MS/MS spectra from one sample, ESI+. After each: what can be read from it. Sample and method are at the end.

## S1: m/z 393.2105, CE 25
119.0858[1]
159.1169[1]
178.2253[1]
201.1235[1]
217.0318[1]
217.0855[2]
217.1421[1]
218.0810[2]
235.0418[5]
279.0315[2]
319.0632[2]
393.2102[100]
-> Tentative composition C16H34NaO9+. Another ion of the same compound would help confirm this.

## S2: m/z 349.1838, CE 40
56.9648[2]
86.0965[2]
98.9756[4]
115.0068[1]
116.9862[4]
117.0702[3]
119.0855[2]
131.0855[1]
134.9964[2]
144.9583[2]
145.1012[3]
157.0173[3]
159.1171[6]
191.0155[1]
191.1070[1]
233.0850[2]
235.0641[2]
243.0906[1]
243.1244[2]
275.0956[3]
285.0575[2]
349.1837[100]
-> Low-mass fragments fit 159.1171 C12H15+, 145.1012 C11H13+, 131.0855 C10H11+, 119.0855 C9H11+, 117.0702 C9H9+, 86.0965 C5H12N+. No formula scored well. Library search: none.

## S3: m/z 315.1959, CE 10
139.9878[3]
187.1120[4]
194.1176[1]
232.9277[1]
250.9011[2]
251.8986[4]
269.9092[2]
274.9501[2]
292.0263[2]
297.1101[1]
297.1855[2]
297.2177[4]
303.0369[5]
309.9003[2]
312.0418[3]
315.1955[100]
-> The ion is C20H27O3+. A better scan would help confirm this.

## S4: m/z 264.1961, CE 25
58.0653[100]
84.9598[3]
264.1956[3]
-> Ion C16H26NO2+, likely [M+H]+ of C16H25NO2; structure open.
Possible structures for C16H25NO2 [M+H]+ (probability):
  0.42 Tramadol, COc1cccc(C2(O)CCCCC2CN(C)C)c1
  0.15 Desvenlafaxine, CN(C)CC(c1ccc(O)cc1)C1(O)CCCCC1
  0.05 CC1CCCC(CN(C)C)C1(O)c1cccc(O)c1
  0.38 something else
Peaks:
  58.0653 C3H8N+
  264.1956 C16H26NO2+ (precursor)

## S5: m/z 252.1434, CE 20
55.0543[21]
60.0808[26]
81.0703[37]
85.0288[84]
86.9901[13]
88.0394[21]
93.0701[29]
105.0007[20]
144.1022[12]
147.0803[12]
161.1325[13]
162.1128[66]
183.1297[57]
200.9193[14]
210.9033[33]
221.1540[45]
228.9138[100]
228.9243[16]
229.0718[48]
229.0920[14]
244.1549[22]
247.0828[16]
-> Low-mass fragments fit 162.1128 C7H16NO3+, 161.1325 C12H17+, 147.0803 C10H11O+, 144.1022 C7H14NO2+, 93.0701 C7H9+, 88.0394 C3H6NO2+, 81.0703 C6H9+, 60.0808 C3H10N+, 55.0543 C4H7+. No formula scored well. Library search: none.

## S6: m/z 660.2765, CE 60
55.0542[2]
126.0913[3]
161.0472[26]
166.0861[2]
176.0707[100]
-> Tentative formulas, best first: C32H42N3O12+ (score 0.09, explains 100%). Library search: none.

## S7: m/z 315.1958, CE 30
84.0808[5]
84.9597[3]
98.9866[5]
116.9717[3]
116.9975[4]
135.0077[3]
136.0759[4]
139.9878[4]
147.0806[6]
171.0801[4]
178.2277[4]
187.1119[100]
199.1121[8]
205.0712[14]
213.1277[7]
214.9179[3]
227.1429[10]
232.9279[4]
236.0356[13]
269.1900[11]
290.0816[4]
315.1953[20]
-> [M+H]+ of C20H26O3; probably CC(C)c1ccc2c(c1)C(=O)CC1C(C)(C(=O)O)CCCC21C or a near isomer.
Possible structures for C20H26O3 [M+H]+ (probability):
  0.43 CC(C)c1ccc2c(c1)C(=O)CC1C(C)(C(=O)O)CCCC21C
  0.04 CCc1c(C)ccc2c1C(=O)CC1C(C)(C(=O)O)CCCC21C
  0.53 something else
Peaks:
  147.0806 C10H11O+
  187.1119 C13H15O+
  199.1121 C14H15O+
  213.1277 C15H17O+
  227.1429 C16H19O+ loss of C4H8O2
  269.1900 C19H25O+ loss of CH2O2
  315.1953 C20H27O3+ (precursor)

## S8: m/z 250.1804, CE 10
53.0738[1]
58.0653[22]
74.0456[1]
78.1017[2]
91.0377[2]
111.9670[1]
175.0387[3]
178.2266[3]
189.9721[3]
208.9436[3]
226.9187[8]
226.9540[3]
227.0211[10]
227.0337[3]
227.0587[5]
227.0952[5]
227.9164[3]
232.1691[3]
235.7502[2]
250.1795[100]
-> Ion C15H24NO2+, likely [M+H]+ of C15H23NO2; structure open.

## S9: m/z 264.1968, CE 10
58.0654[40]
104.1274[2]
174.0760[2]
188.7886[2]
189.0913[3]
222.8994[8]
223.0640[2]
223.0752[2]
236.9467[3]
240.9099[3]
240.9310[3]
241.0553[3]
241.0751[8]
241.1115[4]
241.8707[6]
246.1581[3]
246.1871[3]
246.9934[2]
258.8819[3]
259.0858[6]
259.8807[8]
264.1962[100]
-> [M+H]+ of C16H25NO2; a weak lead is Tramadol, COc1cccc(C2(O)CCCCC2CN(C)C)c1 or something close to it.
Possible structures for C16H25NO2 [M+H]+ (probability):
  0.43 Tramadol, COc1cccc(C2(O)CCCCC2CN(C)C)c1
  0.15 Desvenlafaxine, CN(C)CC(c1ccc(O)cc1)C1(O)CCCCC1
  0.05 CC1CCCC(CN(C)C)C1(O)c1cccc(O)c1
  0.03 CC1CCC(CN(C)C)C(O)(c2cccc(O)c2)C1
  0.34 something else
Peaks:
  58.0654 C3H8N+
  264.1962 C16H26NO2+ (precursor)

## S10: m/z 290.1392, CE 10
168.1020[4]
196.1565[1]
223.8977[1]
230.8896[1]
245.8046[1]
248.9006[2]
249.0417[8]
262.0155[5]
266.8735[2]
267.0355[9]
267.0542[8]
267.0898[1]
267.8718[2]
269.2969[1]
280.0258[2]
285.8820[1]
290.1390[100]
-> Tentative composition C16H20NO4+. A better scan would help confirm this.

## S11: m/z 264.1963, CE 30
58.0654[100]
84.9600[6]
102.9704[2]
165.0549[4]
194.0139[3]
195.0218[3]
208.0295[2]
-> [M+H]+ of C16H25NO2; a weak lead is Tramadol, COc1cccc(C2(O)CCCCC2CN(C)C)c1 or something close to it. A better scan would help confirm this.
Possible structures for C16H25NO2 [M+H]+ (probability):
  0.41 Tramadol, COc1cccc(C2(O)CCCCC2CN(C)C)c1
  0.13 Desvenlafaxine, CN(C)CC(c1ccc(O)cc1)C1(O)CCCCC1
  0.04 CC1CCCC(CN(C)C)C1(O)c1cccc(O)c1
  0.03 CC1CCC(CN(C)C)C(O)(c2cccc(O)c2)C1
  0.39 something else
Peaks:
  58.0654 C3H8N+

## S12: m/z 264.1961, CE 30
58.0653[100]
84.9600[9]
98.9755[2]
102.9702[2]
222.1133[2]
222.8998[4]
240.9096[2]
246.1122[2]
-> [M+H]+ of C16H25NO2; a weak lead is Tramadol, COc1cccc(C2(O)CCCCC2CN(C)C)c1 or something close to it. A better scan would help confirm this.
Possible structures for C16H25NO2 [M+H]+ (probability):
  0.41 Tramadol, COc1cccc(C2(O)CCCCC2CN(C)C)c1
  0.13 Desvenlafaxine, CN(C)CC(c1ccc(O)cc1)C1(O)CCCCC1
  0.04 CC1CCCC(CN(C)C)C1(O)c1cccc(O)c1
  0.03 CC1CCC(CN(C)C)C(O)(c2cccc(O)c2)C1
  0.39 something else
Peaks:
  58.0653 C3H8N+

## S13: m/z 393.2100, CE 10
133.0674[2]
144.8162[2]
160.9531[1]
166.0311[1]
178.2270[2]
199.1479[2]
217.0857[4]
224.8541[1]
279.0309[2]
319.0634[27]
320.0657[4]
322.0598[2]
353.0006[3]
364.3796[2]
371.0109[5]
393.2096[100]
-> The ion is C16H34NaO9+. Another ion of the same compound would help confirm this.

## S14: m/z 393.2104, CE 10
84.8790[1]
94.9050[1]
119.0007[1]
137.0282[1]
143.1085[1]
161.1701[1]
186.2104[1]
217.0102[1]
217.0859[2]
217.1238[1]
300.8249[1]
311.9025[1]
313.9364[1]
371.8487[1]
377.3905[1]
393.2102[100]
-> Tentative composition C16H34NaO9+. Another ion of the same compound would help confirm this.

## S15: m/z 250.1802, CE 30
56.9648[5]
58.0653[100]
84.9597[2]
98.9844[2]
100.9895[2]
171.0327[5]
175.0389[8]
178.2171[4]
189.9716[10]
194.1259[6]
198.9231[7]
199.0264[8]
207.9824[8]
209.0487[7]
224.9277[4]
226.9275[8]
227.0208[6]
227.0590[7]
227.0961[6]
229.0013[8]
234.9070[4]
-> Ion C15H24NO2+, likely [M+H]+ of C15H23NO2; structure open.
Possible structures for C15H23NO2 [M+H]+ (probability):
  0.44 N,O-Desmethyltramadol, CN(C)CC1CCCCC1(O)c1cccc(O)c1
  0.03 COc1cccc(C2(O)CCCC2CN(C)C)c1
  0.53 something else
Peaks:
  58.0653 C3H8N+

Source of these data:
Organism listed for the study: Homo sapiens
Study: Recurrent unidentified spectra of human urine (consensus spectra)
